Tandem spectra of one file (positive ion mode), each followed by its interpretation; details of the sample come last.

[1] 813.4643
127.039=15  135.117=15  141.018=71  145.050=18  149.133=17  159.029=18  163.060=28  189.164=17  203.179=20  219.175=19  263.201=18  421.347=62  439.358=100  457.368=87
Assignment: [M+H]+ of C42H68O15; a weak lead is Kudzusaponin SA1, CC1(C)CC2C3=CCC4C5(C)CCC(OC6OC(C(=O)O)C(O)C(O)C6OC6OC(CO)C(O)C(O)C6O)C(C)(CO)C5CCC4(C)C3(C)CCC2(C)C(O)C1O or something close to it. Elutes at 323 s.
Ranked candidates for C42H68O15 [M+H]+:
- Kudzusaponin SA1, CC1(C)CC2C3=CCC4C5(C)CCC(OC6OC(C(=O)O)C(O)C(O)C6OC6OC(CO)C(O)C(O)C6O)C(C)(CO)C5CCC4(C)C3(C)CCC2(C)C(O)C1O, p=0.35
- CC1(CO)CCC2(CO)C(O)CC3(C)C(=CCC4C5(C)CCC(OC6OC(C(=O)O)C(O)C(OC7OC(CO)C(O)C(O)C7O)C6O)C(C)(C)C5CCC43C)C2C1, p=0.04
- CC1(CO)CC(O)C2(C)CCC3(C)C(=CCC4C5(C)CCC(OC6OC(C(=O)O)C(O)C(O)C6OC6OC(CO)C(O)C(O)C6O)C(C)(CO)C5CCC43C)C2C1, p=0.04
- something else, p=0.57
Fragment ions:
- 127.039: C6H7O3+
- 141.018: C6H5O4+
- 145.050: C6H9O4+
- 159.029: C6H7O5+
- 163.060: C6H11O5+
- 189.164: C14H21+
- 203.179: C15H23+
- 219.175: C15H23O+
- 263.201: C17H27O2+
- 421.347: C30H45O+
- 439.358: C30H47O2+
- 457.368: C30H49O3+

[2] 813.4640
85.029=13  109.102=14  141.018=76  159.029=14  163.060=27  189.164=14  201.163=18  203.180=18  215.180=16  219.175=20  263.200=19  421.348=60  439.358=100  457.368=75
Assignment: [M+H]+ of C42H68O15; a weak lead is Kudzusaponin SA1, CC1(C)CC2C3=CCC4C5(C)CCC(OC6OC(C(=O)O)C(O)C(O)C6OC6OC(CO)C(O)C(O)C6O)C(C)(CO)C5CCC4(C)C3(C)CCC2(C)C(O)C1O or something close to it. Elutes at 323 s.
Ranked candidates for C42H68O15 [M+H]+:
- Kudzusaponin SA1, CC1(C)CC2C3=CCC4C5(C)CCC(OC6OC(C(=O)O)C(O)C(O)C6OC6OC(CO)C(O)C(O)C6O)C(C)(CO)C5CCC4(C)C3(C)CCC2(C)C(O)C1O, p=0.35
- CC1(CO)CCC2(CO)C(O)CC3(C)C(=CCC4C5(C)CCC(OC6OC(C(=O)O)C(O)C(OC7OC(CO)C(O)C(O)C7O)C6O)C(C)(C)C5CCC43C)C2C1, p=0.04
- CC1(CO)CC(O)C2(C)CCC3(C)C(=CCC4C5(C)CCC(OC6OC(C(=O)O)C(O)C(O)C6OC6OC(CO)C(O)C(O)C6O)C(C)(CO)C5CCC43C)C2C1, p=0.04
- something else, p=0.57
Fragment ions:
- 85.029: C4H5O2+
- 109.102: C8H13+
- 141.018: C6H5O4+
- 159.029: C6H7O5+
- 163.060: C6H11O5+
- 189.164: C14H21+
- 203.180: C15H23+
- 215.180: C16H23+
- 219.175: C15H23O+
- 263.200: C17H27O2+
- 421.348: C30H45O+
- 439.358: C30H47O2+
- 457.368: C30H49O3+

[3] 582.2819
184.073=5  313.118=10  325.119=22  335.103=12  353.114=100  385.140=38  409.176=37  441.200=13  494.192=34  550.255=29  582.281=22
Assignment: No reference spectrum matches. Ranked ion formulas (unconfirmed): C31H40N3O8+ (82% of fragment height). Neutral losses: CH4O to 550.255. Elutes at 324 s.

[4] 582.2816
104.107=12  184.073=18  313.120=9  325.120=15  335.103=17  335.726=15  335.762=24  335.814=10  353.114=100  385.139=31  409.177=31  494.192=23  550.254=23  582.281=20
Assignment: Best ion formula, uncertain: C31H40N3O8+. Another ion of the same compound would help confirm this. Elutes at 325 s.
Fragment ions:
- 104.107: C5H14NO+
- 184.073: C7H10N3O3+
- 313.120: C17H17N2O4+
- 325.120: C18H17N2O4+
- 335.103: C19H15N2O4+
- 353.114: C19H17N2O5+
- 409.177: C23H25N2O5+
- 494.192: C26H28N3O7+ (C5H12O lost)
- 550.254: C30H36N3O7+ (CH4O lost)
- 582.281: precursor

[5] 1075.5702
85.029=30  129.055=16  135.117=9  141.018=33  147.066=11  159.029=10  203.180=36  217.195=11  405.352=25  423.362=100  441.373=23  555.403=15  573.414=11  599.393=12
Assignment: Likely CC1OC(OC2CC(C)(C)CC3C4=CCC5C6(C)CCC(OC7OC(C(=O)O)C(O)C(O)C7OC7OC(CO)C(O)C(O)C7OC7OCC(O)C(O)C7O)C(C)(CO)C6CCC5(C)C4(C)CCC23C)C(O)C(O)C1O or a close isomer (C53H86O22, [M+H]+). Elutes at 328 s.
Fragment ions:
- 85.029: C4H5O2+
- 129.055: C6H9O3+
- 141.018: C6H5O4+
- 147.066: C6H11O4+
- 159.029: C6H7O5+
- 203.180: C15H23+
- 217.195: C16H25+
- 405.352: C30H45+
- 423.362: C30H47O+
- 441.373: C30H49O2+
- 599.393: C36H55O7+

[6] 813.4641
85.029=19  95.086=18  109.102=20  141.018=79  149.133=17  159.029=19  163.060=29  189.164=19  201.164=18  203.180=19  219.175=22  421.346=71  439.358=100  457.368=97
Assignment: [M+H]+ of C42H68O15; a weak lead is Kudzusaponin SA1, CC1(C)CC2C3=CCC4C5(C)CCC(OC6OC(C(=O)O)C(O)C(O)C6OC6OC(CO)C(O)C(O)C6O)C(C)(CO)C5CCC4(C)C3(C)CCC2(C)C(O)C1O or something close to it. Elutes at 328 s.
Ranked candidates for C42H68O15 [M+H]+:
- Kudzusaponin SA1, CC1(C)CC2C3=CCC4C5(C)CCC(OC6OC(C(=O)O)C(O)C(O)C6OC6OC(CO)C(O)C(O)C6O)C(C)(CO)C5CCC4(C)C3(C)CCC2(C)C(O)C1O, p=0.35
- CC1(CO)CCC2(CO)C(O)CC3(C)C(=CCC4C5(C)CCC(OC6OC(C(=O)O)C(O)C(OC7OC(CO)C(O)C(O)C7O)C6O)C(C)(C)C5CCC43C)C2C1, p=0.04
- CC1(CO)CC(O)C2(C)CCC3(C)C(=CCC4C5(C)CCC(OC6OC(C(=O)O)C(O)C(O)C6OC6OC(CO)C(O)C(O)C6O)C(C)(CO)C5CCC43C)C2C1, p=0.04
- something else, p=0.57
Fragment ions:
- 85.029: C4H5O2+
- 95.086: C7H11+
- 109.102: C8H13+
- 141.018: C6H5O4+
- 159.029: C6H7O5+
- 163.060: C6H11O5+
- 189.164: C14H21+
- 203.180: C15H23+
- 219.175: C15H23O+
- 421.346: C30H45O+
- 439.358: C30H47O2+
- 457.368: C30H49O3+

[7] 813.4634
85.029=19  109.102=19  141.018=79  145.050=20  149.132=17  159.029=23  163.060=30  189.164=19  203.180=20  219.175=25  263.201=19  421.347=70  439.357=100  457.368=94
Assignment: [M+H]+ of C42H68O15; a weak lead is Kudzusaponin SA1, CC1(C)CC2C3=CCC4C5(C)CCC(OC6OC(C(=O)O)C(O)C(O)C6OC6OC(CO)C(O)C(O)C6O)C(C)(CO)C5CCC4(C)C3(C)CCC2(C)C(O)C1O or something close to it. Elutes at 329 s.
Ranked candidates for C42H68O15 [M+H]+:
- Kudzusaponin SA1, CC1(C)CC2C3=CCC4C5(C)CCC(OC6OC(C(=O)O)C(O)C(O)C6OC6OC(CO)C(O)C(O)C6O)C(C)(CO)C5CCC4(C)C3(C)CCC2(C)C(O)C1O, p=0.16
- something else, p=0.84
Fragment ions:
- 85.029: C4H5O2+
- 109.102: C8H13+
- 141.018: C6H5O4+
- 145.050: C6H9O4+
- 159.029: C6H7O5+
- 163.060: C6H11O5+
- 189.164: C14H21+
- 203.180: C15H23+
- 219.175: C15H23O+
- 263.201: C17H27O2+
- 421.347: C30H45O+
- 439.357: C30H47O2+
- 457.368: C30H49O3+

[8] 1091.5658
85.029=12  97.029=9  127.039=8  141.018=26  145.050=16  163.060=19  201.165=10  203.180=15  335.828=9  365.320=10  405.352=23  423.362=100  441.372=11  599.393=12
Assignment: Likely CC1(C)CC2C3=CCC4C5(C)CCC(OC6OC(C(=O)O)C(O)C(O)C6OC6OC(CO)C(O)C(O)C6OC6OC(CO)C(O)C(O)C6O)C(C)(CO)C5CCC4(C)C3(C)CCC2(C)CC1OC1OCC(O)C(O)C1O or a close isomer (C53H86O23, [M+H]+). Elutes at 329 s.
Fragment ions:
- 85.029: C4H5O2+
- 97.029: C5H5O2+
- 127.039: C6H7O3+
- 141.018: C6H5O4+
- 145.050: C6H9O4+
- 163.060: C6H11O5+
- 203.180: C15H23+
- 365.320: C27H41+
- 405.352: C30H45+
- 423.362: C30H47O+
- 441.372: C30H49O2+

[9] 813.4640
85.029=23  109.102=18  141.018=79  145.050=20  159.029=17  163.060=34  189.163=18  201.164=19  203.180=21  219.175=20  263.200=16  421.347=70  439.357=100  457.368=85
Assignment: [M+H]+ of C42H68O15; a weak lead is Kudzusaponin SA1, CC1(C)CC2C3=CCC4C5(C)CCC(OC6OC(C(=O)O)C(O)C(O)C6OC6OC(CO)C(O)C(O)C6O)C(C)(CO)C5CCC4(C)C3(C)CCC2(C)C(O)C1O or something close to it. Elutes at 330 s.
Ranked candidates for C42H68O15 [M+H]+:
- Kudzusaponin SA1, CC1(C)CC2C3=CCC4C5(C)CCC(OC6OC(C(=O)O)C(O)C(O)C6OC6OC(CO)C(O)C(O)C6O)C(C)(CO)C5CCC4(C)C3(C)CCC2(C)C(O)C1O, p=0.16
- something else, p=0.84
Fragment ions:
- 85.029: C4H5O2+
- 109.102: C8H13+
- 141.018: C6H5O4+
- 145.050: C6H9O4+
- 159.029: C6H7O5+
- 163.060: C6H11O5+
- 203.180: C15H23+
- 219.175: C15H23O+
- 263.200: C17H27O2+
- 421.347: C30H45O+
- 439.357: C30H47O2+
- 457.368: C30H49O3+

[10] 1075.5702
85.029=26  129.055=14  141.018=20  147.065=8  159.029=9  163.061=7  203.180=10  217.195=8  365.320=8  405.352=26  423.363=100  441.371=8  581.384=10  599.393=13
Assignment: Likely CC1OC(OC2CC(C)(C)CC3C4=CCC5C6(C)CCC(OC7OC(C(=O)O)C(O)C(O)C7OC7OC(CO)C(O)C(O)C7OC7OCC(O)C(O)C7O)C(C)(CO)C6CCC5(C)C4(C)CCC23C)C(O)C(O)C1O or a close isomer (C53H86O22, [M+H]+). Elutes at 330 s.
Fragment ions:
- 85.029: C4H5O2+
- 129.055: C6H9O3+
- 141.018: C6H5O4+
- 147.065: C6H11O4+
- 159.029: C6H7O5+
- 163.061: C6H11O5+
- 203.180: C15H23+
- 217.195: C16H25+
- 365.320: C27H41+
- 405.352: C30H45+
- 423.363: C30H47O+
- 599.393: C36H55O7+

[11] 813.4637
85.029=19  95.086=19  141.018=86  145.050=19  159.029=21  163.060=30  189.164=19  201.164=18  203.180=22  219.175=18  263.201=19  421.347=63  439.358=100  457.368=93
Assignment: [M+H]+ of C42H68O15; a weak lead is Kudzusaponin SA1, CC1(C)CC2C3=CCC4C5(C)CCC(OC6OC(C(=O)O)C(O)C(O)C6OC6OC(CO)C(O)C(O)C6O)C(C)(CO)C5CCC4(C)C3(C)CCC2(C)C(O)C1O or something close to it. Elutes at 331 s.
Ranked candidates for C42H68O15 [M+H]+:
- Kudzusaponin SA1, CC1(C)CC2C3=CCC4C5(C)CCC(OC6OC(C(=O)O)C(O)C(O)C6OC6OC(CO)C(O)C(O)C6O)C(C)(CO)C5CCC4(C)C3(C)CCC2(C)C(O)C1O, p=0.16
- something else, p=0.84
Fragment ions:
- 85.029: C4H5O2+
- 95.086: C7H11+
- 141.018: C6H5O4+
- 145.050: C6H9O4+
- 159.029: C6H7O5+
- 163.060: C6H11O5+
- 189.164: C14H21+
- 203.180: C15H23+
- 219.175: C15H23O+
- 263.201: C17H27O2+
- 421.347: C30H45O+
- 439.358: C30H47O2+
- 457.368: C30H49O3+

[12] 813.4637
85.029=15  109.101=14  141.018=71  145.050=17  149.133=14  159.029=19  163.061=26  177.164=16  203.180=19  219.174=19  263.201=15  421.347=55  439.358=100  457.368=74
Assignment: [M+H]+ of C42H68O15; a weak lead is Kudzusaponin SA1, CC1(C)CC2C3=CCC4C5(C)CCC(OC6OC(C(=O)O)C(O)C(O)C6OC6OC(CO)C(O)C(O)C6O)C(C)(CO)C5CCC4(C)C3(C)CCC2(C)C(O)C1O or something close to it. Elutes at 332 s.
Ranked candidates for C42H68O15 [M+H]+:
- Kudzusaponin SA1, CC1(C)CC2C3=CCC4C5(C)CCC(OC6OC(C(=O)O)C(O)C(O)C6OC6OC(CO)C(O)C(O)C6O)C(C)(CO)C5CCC4(C)C3(C)CCC2(C)C(O)C1O, p=0.16
- something else, p=0.84
Fragment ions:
- 85.029: C4H5O2+
- 109.101: C8H13+
- 141.018: C6H5O4+
- 145.050: C6H9O4+
- 159.029: C6H7O5+
- 163.061: C6H11O5+
- 177.164: C13H21+
- 203.180: C15H23+
- 219.174: C15H23O+
- 263.201: C17H27O2+
- 421.347: C30H45O+
- 439.358: C30H47O2+
- 457.368: C30H49O3+

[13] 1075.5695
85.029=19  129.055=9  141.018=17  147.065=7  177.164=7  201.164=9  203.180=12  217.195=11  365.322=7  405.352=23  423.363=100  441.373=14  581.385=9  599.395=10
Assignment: Likely CC1OC(OC2CC(C)(C)CC3C4=CCC5C6(C)CCC(OC7OC(C(=O)O)C(O)C(O)C7OC7OC(CO)C(O)C(O)C7OC7OCC(O)C(O)C7O)C(C)(CO)C6CCC5(C)C4(C)CCC23C)C(O)C(O)C1O or a close isomer (C53H86O22, [M+H]+). Elutes at 332 s.
Fragment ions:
- 85.029: C4H5O2+
- 129.055: C6H9O3+
- 141.018: C6H5O4+
- 147.065: C6H11O4+
- 177.164: C13H21+
- 203.180: C15H23+
- 217.195: C16H25+
- 365.322: C27H41+
- 405.352: C30H45+
- 423.363: C30H47O+
- 441.373: C30H49O2+
- 599.395: C36H55O7+

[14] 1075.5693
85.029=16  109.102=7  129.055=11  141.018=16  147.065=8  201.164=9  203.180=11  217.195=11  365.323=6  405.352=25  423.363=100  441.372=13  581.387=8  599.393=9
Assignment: Likely CC1OC(OC2CC(C)(C)CC3C4=CCC5C6(C)CCC(OC7OC(C(=O)O)C(O)C(O)C7OC7OC(CO)C(O)C(O)C7OC7OCC(O)C(O)C7O)C(C)(CO)C6CCC5(C)C4(C)CCC23C)C(O)C(O)C1O or a close isomer (C53H86O22, [M+H]+). Elutes at 333 s.
Fragment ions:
- 85.029: C4H5O2+
- 109.102: C8H13+
- 129.055: C6H9O3+
- 141.018: C6H5O4+
- 147.065: C6H11O4+
- 203.180: C15H23+
- 217.195: C16H25+
- 365.323: C27H41+
- 405.352: C30H45+
- 423.363: C30H47O+
- 441.372: C30H49O2+
- 599.393: C36H55O7+

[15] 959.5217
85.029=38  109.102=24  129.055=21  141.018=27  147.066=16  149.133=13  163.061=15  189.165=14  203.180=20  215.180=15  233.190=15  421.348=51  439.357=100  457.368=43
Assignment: [M+H]+ of C48H78O19; a weak lead is soyasaponin A3, CC1OC(OC2C(OC3C(OC4CCC5(C)C(CCC6(C)C5CC=C5C7CC(C)(C)C(O)C(O)C7(C)CCC56C)C4(C)CO)OC(C(=O)O)C(O)C3O)OC(CO)C(O)C2O)C(O)C(O)C1O or something close to it. Elutes at 334 s.
Ranked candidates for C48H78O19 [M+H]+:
- CC1OC(OC2C(OC3C(OC4CCC5(C)C(CCC6(C)C5CC=C5C7CC(C)(CO)CC(O)C7(C)CCC56C)C4(C)CO)OC(C(=O)O)C(O)C3O)OC(CO)C(O)C2O)C(O)C(O)C1O, p=0.20
- soyasaponin A3, CC1OC(OC2C(OC3C(OC4CCC5(C)C(CCC6(C)C5CC=C5C7CC(C)(C)C(O)C(O)C7(C)CCC56C)C4(C)CO)OC(C(=O)O)C(O)C3O)OC(CO)C(O)C2O)C(O)C(O)C1O, p=0.10
- something else, p=0.70
Fragment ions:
- 85.029: C4H5O2+
- 109.102: C8H13+
- 129.055: C6H9O3+
- 141.018: C6H5O4+
- 147.066: C6H11O4+
- 163.061: C6H11O5+
- 189.165: C14H21+
- 203.180: C15H23+
- 215.180: C16H23+
- 233.190: C16H25O+
- 421.348: C30H45O+
- 439.357: C30H47O2+
- 457.368: C30H49O3+

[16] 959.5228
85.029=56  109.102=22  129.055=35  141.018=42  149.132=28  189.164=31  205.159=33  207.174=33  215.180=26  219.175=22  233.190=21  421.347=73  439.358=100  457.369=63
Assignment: [M+H]+ of C48H78O19; a weak lead is soyasaponin A3, CC1OC(OC2C(OC3C(OC4CCC5(C)C(CCC6(C)C5CC=C5C7CC(C)(C)C(O)C(O)C7(C)CCC56C)C4(C)CO)OC(C(=O)O)C(O)C3O)OC(CO)C(O)C2O)C(O)C(O)C1O or something close to it. Elutes at 336 s.
Ranked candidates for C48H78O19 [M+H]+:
- CC1OC(OC2C(OC3C(OC4CCC5(C)C(CCC6(C)C5CC=C5C7CC(C)(CO)CC(O)C7(C)CCC56C)C4(C)CO)OC(C(=O)O)C(O)C3O)OC(CO)C(O)C2O)C(O)C(O)C1O, p=0.20
- soyasaponin A3, CC1OC(OC2C(OC3C(OC4CCC5(C)C(CCC6(C)C5CC=C5C7CC(C)(C)C(O)C(O)C7(C)CCC56C)C4(C)CO)OC(C(=O)O)C(O)C3O)OC(CO)C(O)C2O)C(O)C(O)C1O, p=0.10
- something else, p=0.70
Fragment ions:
- 85.029: C4H5O2+
- 109.102: C8H13+
- 129.055: C6H9O3+
- 141.018: C6H5O4+
- 189.164: C14H21+
- 205.159: C14H21O+
- 207.174: C14H23O+
- 215.180: C16H23+
- 219.175: C15H23O+
- 233.190: C16H25O+
- 421.347: C30H45O+
- 439.358: C30H47O2+
- 457.369: C30H49O3+

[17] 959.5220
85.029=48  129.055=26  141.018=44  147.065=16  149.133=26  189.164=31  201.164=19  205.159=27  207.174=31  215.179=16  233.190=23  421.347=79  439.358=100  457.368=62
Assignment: [M+H]+ of C48H78O19; a weak lead is soyasaponin A3, CC1OC(OC2C(OC3C(OC4CCC5(C)C(CCC6(C)C5CC=C5C7CC(C)(C)C(O)C(O)C7(C)CCC56C)C4(C)CO)OC(C(=O)O)C(O)C3O)OC(CO)C(O)C2O)C(O)C(O)C1O or something close to it. Elutes at 338 s.
Ranked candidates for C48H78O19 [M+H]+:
- CC1OC(OC2C(OC3C(OC4CCC5(C)C(CCC6(C)C5CC=C5C7CC(C)(CO)CC(O)C7(C)CCC56C)C4(C)CO)OC(C(=O)O)C(O)C3O)OC(CO)C(O)C2O)C(O)C(O)C1O, p=0.20
- soyasaponin A3, CC1OC(OC2C(OC3C(OC4CCC5(C)C(CCC6(C)C5CC=C5C7CC(C)(C)C(O)C(O)C7(C)CCC56C)C4(C)CO)OC(C(=O)O)C(O)C3O)OC(CO)C(O)C2O)C(O)C(O)C1O, p=0.10
- something else, p=0.70
Fragment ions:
- 85.029: C4H5O2+
- 129.055: C6H9O3+
- 141.018: C6H5O4+
- 147.065: C6H11O4+
- 189.164: C14H21+
- 205.159: C14H21O+
- 207.174: C14H23O+
- 215.179: C16H23+
- 233.190: C16H25O+
- 421.347: C30H45O+
- 439.358: C30H47O2+
- 457.368: C30H49O3+

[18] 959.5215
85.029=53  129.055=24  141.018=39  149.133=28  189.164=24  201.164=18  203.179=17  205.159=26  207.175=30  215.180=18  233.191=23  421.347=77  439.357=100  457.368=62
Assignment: [M+H]+ of C48H78O19; a weak lead is soyasaponin A3, CC1OC(OC2C(OC3C(OC4CCC5(C)C(CCC6(C)C5CC=C5C7CC(C)(C)C(O)C(O)C7(C)CCC56C)C4(C)CO)OC(C(=O)O)C(O)C3O)OC(CO)C(O)C2O)C(O)C(O)C1O or something close to it. Elutes at 339 s.
Ranked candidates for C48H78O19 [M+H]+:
- CC1OC(OC2C(OC3C(OC4CCC5(C)C(CCC6(C)C5CC=C5C7CC(C)(CO)CC(O)C7(C)CCC56C)C4(C)CO)OC(C(=O)O)C(O)C3O)OC(CO)C(O)C2O)C(O)C(O)C1O, p=0.20
- soyasaponin A3, CC1OC(OC2C(OC3C(OC4CCC5(C)C(CCC6(C)C5CC=C5C7CC(C)(C)C(O)C(O)C7(C)CCC56C)C4(C)CO)OC(C(=O)O)C(O)C3O)OC(CO)C(O)C2O)C(O)C(O)C1O, p=0.10
- something else, p=0.70
Fragment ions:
- 85.029: C4H5O2+
- 129.055: C6H9O3+
- 141.018: C6H5O4+
- 189.164: C14H21+
- 203.179: C15H23+
- 205.159: C14H21O+
- 207.175: C14H23O+
- 215.180: C16H23+
- 233.191: C16H25O+
- 421.347: C30H45O+
- 439.357: C30H47O2+
- 457.368: C30H49O3+

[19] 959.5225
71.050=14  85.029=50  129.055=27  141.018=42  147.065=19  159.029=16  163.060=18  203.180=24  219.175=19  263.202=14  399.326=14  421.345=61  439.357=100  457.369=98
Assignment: [M+H]+ of C48H78O19; a weak lead is soyasaponin A3, CC1OC(OC2C(OC3C(OC4CCC5(C)C(CCC6(C)C5CC=C5C7CC(C)(C)C(O)C(O)C7(C)CCC56C)C4(C)CO)OC(C(=O)O)C(O)C3O)OC(CO)C(O)C2O)C(O)C(O)C1O or something close to it. Elutes at 340 s.
Ranked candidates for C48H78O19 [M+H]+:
- CC1OC(OC2C(OC3C(OC4CCC5(C)C(CCC6(C)C5CC=C5C7CC(C)(CO)CC(O)C7(C)CCC56C)C4(C)CO)OC(C(=O)O)C(O)C3O)OC(CO)C(O)C2O)C(O)C(O)C1O, p=0.20
- soyasaponin A3, CC1OC(OC2C(OC3C(OC4CCC5(C)C(CCC6(C)C5CC=C5C7CC(C)(C)C(O)C(O)C7(C)CCC56C)C4(C)CO)OC(C(=O)O)C(O)C3O)OC(CO)C(O)C2O)C(O)C(O)C1O, p=0.10
- something else, p=0.70
Fragment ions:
- 71.050: C4H7O+
- 85.029: C4H5O2+
- 129.055: C6H9O3+
- 141.018: C6H5O4+
- 147.065: C6H11O4+
- 159.029: C6H7O5+
- 163.060: C6H11O5+
- 203.180: C15H23+
- 219.175: C15H23O+
- 263.202: C17H27O2+
- 399.326: C27H43O2+
- 439.357: C30H47O2+
- 457.369: C30H49O3+

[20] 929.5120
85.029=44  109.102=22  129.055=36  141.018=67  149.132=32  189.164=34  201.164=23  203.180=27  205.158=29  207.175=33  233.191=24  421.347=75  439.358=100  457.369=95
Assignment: Ion C47H77O18+, likely [M+H]+ of C47H76O18; structure open. Class: Prenol lipids. Elutes at 344 s.
Ranked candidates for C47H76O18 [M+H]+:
- CC1OC(OC2C(OC3C(OC4CCC5(C)C(CCC6(C)C5CC=C5C7CC(C)(CO)CC(O)C7(C)CCC56C)C4(C)CO)OC(C(=O)O)C(O)C3O)OCC(O)C2O)C(O)C(O)C1O, p=0.28
- CC1OC(OC2C(OC3C(OC4CCC5(C)C(CCC6(C)C5CC=C5C7CC(C)(C)C(O)C(O)C7(C)CCC56C)C4(C)CO)OC(C(=O)O)C(O)C3O)OCC(O)C2O)C(O)C(O)C1O, p=0.03
- something else, p=0.69
Fragment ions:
- 85.029: C4H5O2+
- 109.102: C8H13+
- 129.055: C6H9O3+
- 141.018: C6H5O4+
- 189.164: C14H21+
- 203.180: C15H23+
- 207.175: C14H23O+
- 233.191: C16H25O+
- 421.347: C30H45O+
- 439.358: C30H47O2+
- 457.369: C30H49O3+

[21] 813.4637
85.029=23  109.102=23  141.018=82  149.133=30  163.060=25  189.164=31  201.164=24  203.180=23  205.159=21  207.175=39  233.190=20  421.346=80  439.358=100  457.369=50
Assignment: [M+H]+ of C42H68O15; a weak lead is Kudzusaponin SA1, CC1(C)CC2C3=CCC4C5(C)CCC(OC6OC(C(=O)O)C(O)C(O)C6OC6OC(CO)C(O)C(O)C6O)C(C)(CO)C5CCC4(C)C3(C)CCC2(C)C(O)C1O or something close to it. Elutes at 347 s.
Ranked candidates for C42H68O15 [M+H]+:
- Kudzusaponin SA1, CC1(C)CC2C3=CCC4C5(C)CCC(OC6OC(C(=O)O)C(O)C(O)C6OC6OC(CO)C(O)C(O)C6O)C(C)(CO)C5CCC4(C)C3(C)CCC2(C)C(O)C1O, p=0.16
- something else, p=0.84
Fragment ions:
- 85.029: C4H5O2+
- 109.102: C8H13+
- 141.018: C6H5O4+
- 163.060: C6H11O5+
- 189.164: C14H21+
- 203.180: C15H23+
- 205.159: C14H21O+
- 207.175: C14H23O+
- 233.190: C16H25O+
- 439.358: C30H47O2+
- 457.369: C30H49O3+

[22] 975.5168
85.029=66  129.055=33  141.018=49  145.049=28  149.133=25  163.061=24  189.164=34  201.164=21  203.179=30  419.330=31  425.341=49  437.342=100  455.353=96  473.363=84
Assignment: [M+H]+ of C48H78O20; a weak lead is CC1OC(OC2C(OC3C(OC4CCC5(C)C(CCC6(C)C5CC=C5C7CC(C)(CO)C(O)C(O)C7(C)CCC56C)C4(C)CO)OC(C(=O)O)C(O)C3O)OC(CO)C(O)C2O)C(O)C(O)C1O or something close to it. Class: Prenol lipids. Elutes at 348 s.
Fragment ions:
- 85.029: C4H5O2+
- 129.055: C6H9O3+
- 141.018: C6H5O4+
- 145.049: C6H9O4+
- 163.061: C6H11O5+
- 189.164: C14H21+
- 203.179: C15H23+
- 419.330: C30H43O+
- 425.341: C29H45O2+
- 437.342: C30H45O2+
- 455.353: C30H47O3+
- 473.363: C30H49O4+

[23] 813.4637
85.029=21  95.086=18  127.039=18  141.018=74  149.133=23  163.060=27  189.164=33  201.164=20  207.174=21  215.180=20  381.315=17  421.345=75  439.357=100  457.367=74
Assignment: [M+H]+ of C42H68O15; a weak lead is Kudzusaponin SA1, CC1(C)CC2C3=CCC4C5(C)CCC(OC6OC(C(=O)O)C(O)C(O)C6OC6OC(CO)C(O)C(O)C6O)C(C)(CO)C5CCC4(C)C3(C)CCC2(C)C(O)C1O or something close to it. Elutes at 348 s.
Ranked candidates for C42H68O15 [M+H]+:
- Kudzusaponin SA1, CC1(C)CC2C3=CCC4C5(C)CCC(OC6OC(C(=O)O)C(O)C(O)C6OC6OC(CO)C(O)C(O)C6O)C(C)(CO)C5CCC4(C)C3(C)CCC2(C)C(O)C1O, p=0.16
- something else, p=0.84
Fragment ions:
- 85.029: C4H5O2+
- 95.086: C7H11+
- 127.039: C6H7O3+
- 141.018: C6H5O4+
- 163.060: C6H11O5+
- 189.164: C14H21+
- 207.174: C14H23O+
- 215.180: C16H23+
- 381.315: C27H41O+
- 439.357: C30H47O2+
- 457.367: C30H49O3+

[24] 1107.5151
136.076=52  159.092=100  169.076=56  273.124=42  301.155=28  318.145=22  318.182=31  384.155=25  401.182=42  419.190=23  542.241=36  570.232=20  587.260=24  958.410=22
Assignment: Best ion formula, uncertain: C50H84NaO25+. Another ion of the same compound would help confirm this. Much of the strong signal is not assigned to this ion. Elutes at 348 s.

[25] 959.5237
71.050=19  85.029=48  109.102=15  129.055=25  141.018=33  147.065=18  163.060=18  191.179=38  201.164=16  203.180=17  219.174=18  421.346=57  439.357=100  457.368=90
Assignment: [M+H]+ of C48H78O19; a weak lead is soyasaponin A3, CC1OC(OC2C(OC3C(OC4CCC5(C)C(CCC6(C)C5CC=C5C7CC(C)(C)C(O)C(O)C7(C)CCC56C)C4(C)CO)OC(C(=O)O)C(O)C3O)OC(CO)C(O)C2O)C(O)C(O)C1O or something close to it. Elutes at 348 s.
Ranked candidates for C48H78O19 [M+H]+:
- CC1OC(OC2C(OC3C(OC4CCC5(C)C(CCC6(C)C5CC=C5C7CC(C)(CO)CC(O)C7(C)CCC56C)C4(C)CO)OC(C(=O)O)C(O)C3O)OC(CO)C(O)C2O)C(O)C(O)C1O, p=0.20
- soyasaponin A3, CC1OC(OC2C(OC3C(OC4CCC5(C)C(CCC6(C)C5CC=C5C7CC(C)(C)C(O)C(O)C7(C)CCC56C)C4(C)CO)OC(C(=O)O)C(O)C3O)OC(CO)C(O)C2O)C(O)C(O)C1O, p=0.10
- something else, p=0.70
Fragment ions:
- 71.050: C4H7O+
- 85.029: C4H5O2+
- 109.102: C8H13+
- 129.055: C6H9O3+
- 141.018: C6H5O4+
- 147.065: C6H11O4+
- 163.060: C6H11O5+
- 191.179: C14H23+
- 203.180: C15H23+
- 219.174: C15H23O+
- 421.346: C30H45O+
- 439.357: C30H47O2+
- 457.368: C30H49O3+

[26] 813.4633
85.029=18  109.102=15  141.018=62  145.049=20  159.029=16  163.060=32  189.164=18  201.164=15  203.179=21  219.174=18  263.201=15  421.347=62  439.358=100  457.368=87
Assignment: [M+H]+ of C42H68O15; a weak lead is Kudzusaponin SA1, CC1(C)CC2C3=CCC4C5(C)CCC(OC6OC(C(=O)O)C(O)C(O)C6OC6OC(CO)C(O)C(O)C6O)C(C)(CO)C5CCC4(C)C3(C)CCC2(C)C(O)C1O or something close to it. Elutes at 349 s.
Ranked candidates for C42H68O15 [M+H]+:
- Kudzusaponin SA1, CC1(C)CC2C3=CCC4C5(C)CCC(OC6OC(C(=O)O)C(O)C(O)C6OC6OC(CO)C(O)C(O)C6O)C(C)(CO)C5CCC4(C)C3(C)CCC2(C)C(O)C1O, p=0.16
- something else, p=0.84
Fragment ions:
- 85.029: C4H5O2+
- 109.102: C8H13+
- 141.018: C6H5O4+
- 145.049: C6H9O4+
- 159.029: C6H7O5+
- 163.060: C6H11O5+
- 189.164: C14H21+
- 203.179: C15H23+
- 219.174: C15H23O+
- 263.201: C17H27O2+
- 421.347: C30H45O+
- 439.358: C30H47O2+
- 457.368: C30H49O3+

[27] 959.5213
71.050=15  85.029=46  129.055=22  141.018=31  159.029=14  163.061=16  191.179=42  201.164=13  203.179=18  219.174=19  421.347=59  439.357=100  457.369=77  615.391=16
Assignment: [M+H]+ of C48H78O19; a weak lead is soyasaponin A3, CC1OC(OC2C(OC3C(OC4CCC5(C)C(CCC6(C)C5CC=C5C7CC(C)(C)C(O)C(O)C7(C)CCC56C)C4(C)CO)OC(C(=O)O)C(O)C3O)OC(CO)C(O)C2O)C(O)C(O)C1O or something close to it. Elutes at 350 s.
Ranked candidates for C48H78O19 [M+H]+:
- CC1OC(OC2C(OC3C(OC4CCC5(C)C(CCC6(C)C5CC=C5C7CC(C)(CO)CC(O)C7(C)CCC56C)C4(C)CO)OC(C(=O)O)C(O)C3O)OC(CO)C(O)C2O)C(O)C(O)C1O, p=0.20
- soyasaponin A3, CC1OC(OC2C(OC3C(OC4CCC5(C)C(CCC6(C)C5CC=C5C7CC(C)(C)C(O)C(O)C7(C)CCC56C)C4(C)CO)OC(C(=O)O)C(O)C3O)OC(CO)C(O)C2O)C(O)C(O)C1O, p=0.10
- something else, p=0.70
Fragment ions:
- 71.050: C4H7O+
- 85.029: C4H5O2+
- 129.055: C6H9O3+
- 141.018: C6H5O4+
- 159.029: C6H7O5+
- 163.061: C6H11O5+
- 191.179: C14H23+
- 421.347: C30H45O+
- 439.357: C30H47O2+
- 457.369: C30H49O3+
- 615.391: C36H55O8+

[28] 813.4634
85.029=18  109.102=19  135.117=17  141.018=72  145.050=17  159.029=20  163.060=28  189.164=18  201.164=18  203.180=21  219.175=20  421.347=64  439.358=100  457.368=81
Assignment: [M+H]+ of C42H68O15; a weak lead is Kudzusaponin SA1, CC1(C)CC2C3=CCC4C5(C)CCC(OC6OC(C(=O)O)C(O)C(O)C6OC6OC(CO)C(O)C(O)C6O)C(C)(CO)C5CCC4(C)C3(C)CCC2(C)C(O)C1O or something close to it. Elutes at 351 s.
Ranked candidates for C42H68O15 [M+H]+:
- Kudzusaponin SA1, CC1(C)CC2C3=CCC4C5(C)CCC(OC6OC(C(=O)O)C(O)C(O)C6OC6OC(CO)C(O)C(O)C6O)C(C)(CO)C5CCC4(C)C3(C)CCC2(C)C(O)C1O, p=0.16
- something else, p=0.84
Fragment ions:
- 85.029: C4H5O2+
- 109.102: C8H13+
- 141.018: C6H5O4+
- 145.050: C6H9O4+
- 159.029: C6H7O5+
- 163.060: C6H11O5+
- 189.164: C14H21+
- 203.180: C15H23+
- 219.175: C15H23O+
- 421.347: C30H45O+
- 439.358: C30H47O2+
- 457.368: C30H49O3+

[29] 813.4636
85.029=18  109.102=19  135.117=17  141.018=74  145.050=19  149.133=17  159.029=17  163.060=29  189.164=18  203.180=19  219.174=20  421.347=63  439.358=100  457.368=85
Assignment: [M+H]+ of C42H68O15; a weak lead is Kudzusaponin SA1, CC1(C)CC2C3=CCC4C5(C)CCC(OC6OC(C(=O)O)C(O)C(O)C6OC6OC(CO)C(O)C(O)C6O)C(C)(CO)C5CCC4(C)C3(C)CCC2(C)C(O)C1O or something close to it. Elutes at 352 s.
Ranked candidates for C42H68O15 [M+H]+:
- Kudzusaponin SA1, CC1(C)CC2C3=CCC4C5(C)CCC(OC6OC(C(=O)O)C(O)C(O)C6OC6OC(CO)C(O)C(O)C6O)C(C)(CO)C5CCC4(C)C3(C)CCC2(C)C(O)C1O, p=0.16
- something else, p=0.84
Fragment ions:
- 85.029: C4H5O2+
- 109.102: C8H13+
- 141.018: C6H5O4+
- 145.050: C6H9O4+
- 159.029: C6H7O5+
- 163.060: C6H11O5+
- 189.164: C14H21+
- 203.180: C15H23+
- 219.174: C15H23O+
- 421.347: C30H45O+
- 439.358: C30H47O2+
- 457.368: C30H49O3+

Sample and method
Species named by the depositors: Viridiplantae
Instrument: Orbitrap Fusion
Setting: botanical garden, adult live plants
Project: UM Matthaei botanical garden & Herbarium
Keywords: Plant peptides
Repository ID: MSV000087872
